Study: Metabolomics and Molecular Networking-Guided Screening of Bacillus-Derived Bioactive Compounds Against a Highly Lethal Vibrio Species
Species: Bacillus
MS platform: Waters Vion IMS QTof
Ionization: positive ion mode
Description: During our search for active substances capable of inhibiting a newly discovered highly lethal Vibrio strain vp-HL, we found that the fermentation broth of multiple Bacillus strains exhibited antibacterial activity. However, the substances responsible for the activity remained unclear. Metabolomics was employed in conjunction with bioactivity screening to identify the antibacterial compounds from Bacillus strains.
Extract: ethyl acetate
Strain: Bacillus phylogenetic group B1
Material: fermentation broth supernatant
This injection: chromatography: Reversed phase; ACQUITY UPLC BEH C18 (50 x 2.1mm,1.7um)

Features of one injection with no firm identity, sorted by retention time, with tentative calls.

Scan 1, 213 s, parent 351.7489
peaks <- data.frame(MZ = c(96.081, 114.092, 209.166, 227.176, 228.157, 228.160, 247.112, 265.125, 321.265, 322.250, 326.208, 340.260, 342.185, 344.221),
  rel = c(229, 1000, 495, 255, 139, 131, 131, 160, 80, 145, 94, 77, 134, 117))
By mass alone: 114.092 C6H12NO+, 96.081 C6H10N+.

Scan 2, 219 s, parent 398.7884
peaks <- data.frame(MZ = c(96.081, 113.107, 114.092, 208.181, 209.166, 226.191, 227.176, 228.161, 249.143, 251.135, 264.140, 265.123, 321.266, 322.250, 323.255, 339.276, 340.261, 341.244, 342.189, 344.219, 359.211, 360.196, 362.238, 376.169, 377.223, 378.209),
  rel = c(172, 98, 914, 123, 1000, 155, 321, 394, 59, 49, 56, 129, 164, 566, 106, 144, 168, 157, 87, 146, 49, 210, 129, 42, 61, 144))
By mass alone: 114.092 C6H12NO+, 113.107 C6H13N2+, 96.081 C6H10N+.

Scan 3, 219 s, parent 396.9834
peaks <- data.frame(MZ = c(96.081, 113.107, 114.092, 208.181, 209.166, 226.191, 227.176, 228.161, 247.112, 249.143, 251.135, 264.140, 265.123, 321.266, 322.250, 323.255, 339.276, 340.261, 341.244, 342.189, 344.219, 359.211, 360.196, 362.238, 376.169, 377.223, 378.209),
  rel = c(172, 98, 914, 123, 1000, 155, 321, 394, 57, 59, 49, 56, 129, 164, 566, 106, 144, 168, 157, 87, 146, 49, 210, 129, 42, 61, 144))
By mass alone: 114.092 C6H12NO+, 113.107 C6H13N2+, 96.081 C6H10N+.

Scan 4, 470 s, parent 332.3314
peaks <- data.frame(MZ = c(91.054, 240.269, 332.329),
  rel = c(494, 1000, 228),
  ion = c("C7H7+", "C16H34N+ (loss of C7H8)", "C23H42N+ precursor"))
[M]+ of C23H42N: Benzyl-dimethyl-tetradecylammonium, CCCCCCCCCCCCCC[N+](C)(C)Cc1ccccc1, or an isomer much like it.
Candidates for C23H42N [M]+, with the chance of each: 97% Benzyl-dimethyl-tetradecylammonium, CCCCCCCCCCCCCC[N+](C)(C)Cc1ccccc1; 3% other

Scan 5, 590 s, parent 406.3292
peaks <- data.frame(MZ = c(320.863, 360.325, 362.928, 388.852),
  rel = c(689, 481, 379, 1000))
Ion formula probably C23H45NNaO3+. Some main peaks are unassigned, so the spectrum may be mixed.
